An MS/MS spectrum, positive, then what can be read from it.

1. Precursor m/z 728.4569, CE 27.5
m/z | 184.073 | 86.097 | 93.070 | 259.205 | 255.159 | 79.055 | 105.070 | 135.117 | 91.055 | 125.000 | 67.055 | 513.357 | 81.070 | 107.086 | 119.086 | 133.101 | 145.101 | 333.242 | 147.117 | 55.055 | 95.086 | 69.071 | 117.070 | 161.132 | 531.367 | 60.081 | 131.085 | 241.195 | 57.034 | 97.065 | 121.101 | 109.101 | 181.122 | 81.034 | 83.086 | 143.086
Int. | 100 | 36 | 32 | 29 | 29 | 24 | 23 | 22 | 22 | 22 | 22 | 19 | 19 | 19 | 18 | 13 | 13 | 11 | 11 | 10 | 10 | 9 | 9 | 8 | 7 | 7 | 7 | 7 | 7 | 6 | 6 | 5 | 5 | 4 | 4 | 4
Fragments with one fitting formula: 161.132 C12H17+, 147.117 C11H15+, 145.101 C11H13+, 135.117 C10H15+, 133.101 C10H13+, 131.085 C10H11+, 121.101 C9H13+, 119.086 C9H11+, 117.070 C9H9+, 109.101 C8H13+, 107.086 C8H11+, 105.070 C8H9+, 97.065 C6H9O+, 95.086 C7H11+, 93.070 C7H9+, 91.055 C7H7+, 86.097 C5H12N+, 81.070 C6H9+.

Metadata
Organism listed for the study: Kadsura longipedunculata
Instrument: Q Exactive
Project: Reference metabolome of Kadsura longipedunculata, several tissues, redundant spectra removed
